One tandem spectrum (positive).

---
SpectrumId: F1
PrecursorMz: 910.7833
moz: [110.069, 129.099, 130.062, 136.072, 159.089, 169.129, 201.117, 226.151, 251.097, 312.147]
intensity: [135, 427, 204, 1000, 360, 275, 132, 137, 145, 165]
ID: Tentative composition C58H104NO6+. Retention time: 325 s.

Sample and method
Species: Homo sapiens
MS platform: maXis
Sample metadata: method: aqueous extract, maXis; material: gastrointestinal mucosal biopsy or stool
Data set: Human dataset
Keywords: Human, Gastrointestinal tract
